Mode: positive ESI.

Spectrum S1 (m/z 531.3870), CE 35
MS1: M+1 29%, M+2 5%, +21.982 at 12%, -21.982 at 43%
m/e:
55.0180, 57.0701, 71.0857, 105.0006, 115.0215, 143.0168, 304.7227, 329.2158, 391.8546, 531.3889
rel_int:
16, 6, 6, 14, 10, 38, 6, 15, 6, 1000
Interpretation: Ion formula C27H56NaO8+; adduct and structure open. Another ion of the same compound would help confirm this. Eluted at 685 s.

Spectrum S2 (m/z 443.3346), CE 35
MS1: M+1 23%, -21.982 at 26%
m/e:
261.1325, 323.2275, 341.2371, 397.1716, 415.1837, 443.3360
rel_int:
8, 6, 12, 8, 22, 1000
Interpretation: Ion formula C23H48NaO6+; adduct and structure open. Another ion of the same compound would help confirm this. Eluted at 683 s.

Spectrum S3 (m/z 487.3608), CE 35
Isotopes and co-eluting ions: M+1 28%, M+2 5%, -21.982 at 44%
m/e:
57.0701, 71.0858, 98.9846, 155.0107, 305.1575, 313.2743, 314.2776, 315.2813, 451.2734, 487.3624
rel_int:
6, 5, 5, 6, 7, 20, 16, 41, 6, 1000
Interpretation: Ion formula C25H52NaO7+; adduct and structure open. Another ion of the same compound would help confirm this. Eluted at 683 s.

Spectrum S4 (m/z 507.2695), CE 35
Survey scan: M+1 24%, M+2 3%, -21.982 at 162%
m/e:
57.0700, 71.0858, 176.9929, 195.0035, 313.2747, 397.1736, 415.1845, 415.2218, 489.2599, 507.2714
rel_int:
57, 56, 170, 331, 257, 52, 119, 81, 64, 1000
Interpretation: Probably LPG 16:0, C22H45O9P, as [M+Na]+. Estimated probability 0.88. Eluted at 687 s.
Peak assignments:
m/z 57.0700 C4H9+
m/z 71.0858 C5H11+
m/z 176.9929 C3H7NaO5P+
m/z 195.0035 C3H9NaO6P+
m/z 313.2747 C19H37O3+
m/z 489.2599 C22H43NaO8P+ (H2O lost)
m/z 507.2714 precursor

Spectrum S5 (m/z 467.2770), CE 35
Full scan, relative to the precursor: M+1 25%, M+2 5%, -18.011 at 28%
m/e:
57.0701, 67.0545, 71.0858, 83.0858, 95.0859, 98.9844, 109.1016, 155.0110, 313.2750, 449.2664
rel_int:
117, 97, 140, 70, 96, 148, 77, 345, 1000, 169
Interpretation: Tentative composition C22H44O8P+. Estimated probability 0.68. Eluted at 686 s.
Peak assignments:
m/z 57.0701 C4H9+
m/z 67.0545 C5H7+
m/z 71.0858 C5H11+
m/z 83.0858 C6H11+
m/z 95.0859 C7H11+
m/z 98.9844 H4O4P+
m/z 109.1016 C8H13+
m/z 155.0110 C3H8O5P+
m/z 313.2750 C19H37O3+

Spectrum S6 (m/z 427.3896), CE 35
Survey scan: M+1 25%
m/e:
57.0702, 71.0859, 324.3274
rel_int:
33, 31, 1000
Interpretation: [M+H]+ of C25H50N2O3; a weak lead is carboxymethyl-dimethyl-[3-(octadecanoylamino)propyl]azanium, CCCCCCCCCCCCCCCCCC(=O)NCCC[N+](C)(C)CC(=O)[O-] or something close to it. Likely class: Carboxylic acids and derivatives. Estimated probability 0.54. Eluted at 685 s.
Ranked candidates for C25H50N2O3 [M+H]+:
carboxymethyl-dimethyl-[3-(octadecanoylamino)propyl]azanium, CCCCCCCCCCCCCCCCCC(=O)NCCC[N+](C)(C)CC(=O)[O-]: 0.54
CC(C)CCCCCCCCCCCCCCC(=O)NCCC[N+](C)(C)CC(=O)[O-]: 0.03
something else: 0.43
Peak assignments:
m/z 324.3274 C21H42NO+

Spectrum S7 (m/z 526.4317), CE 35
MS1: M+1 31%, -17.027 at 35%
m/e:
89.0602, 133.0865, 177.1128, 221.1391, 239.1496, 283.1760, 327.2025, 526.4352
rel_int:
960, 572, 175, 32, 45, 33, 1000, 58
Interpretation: Likely formula C27H56O8 ([M+NH4]+, ion C27H60NO8+). Likely class: Organooxygen compounds. Estimated probability 0.89. Eluted at 683 s.
Peak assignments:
m/z 239.1496 C10H23O6+
m/z 327.2025 C14H31O8+
m/z 526.4352 precursor

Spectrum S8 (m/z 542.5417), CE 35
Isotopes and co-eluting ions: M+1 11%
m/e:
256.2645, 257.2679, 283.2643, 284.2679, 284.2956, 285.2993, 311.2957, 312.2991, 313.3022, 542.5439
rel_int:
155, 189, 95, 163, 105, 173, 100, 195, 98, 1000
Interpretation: Tentative composition C34H70NO3+. The selected precursor is its M+2 isotope peak. Eluted at 681 s.

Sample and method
Sample origin: Vibrio cholerae
Mass spectrometer: Thermo Fusion Orbitrap
Study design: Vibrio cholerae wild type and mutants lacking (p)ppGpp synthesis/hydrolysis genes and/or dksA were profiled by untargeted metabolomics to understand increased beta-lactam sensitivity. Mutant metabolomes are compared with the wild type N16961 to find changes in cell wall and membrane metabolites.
Method: rp pos
Strain: N16961 background
Material: bacterial cells
This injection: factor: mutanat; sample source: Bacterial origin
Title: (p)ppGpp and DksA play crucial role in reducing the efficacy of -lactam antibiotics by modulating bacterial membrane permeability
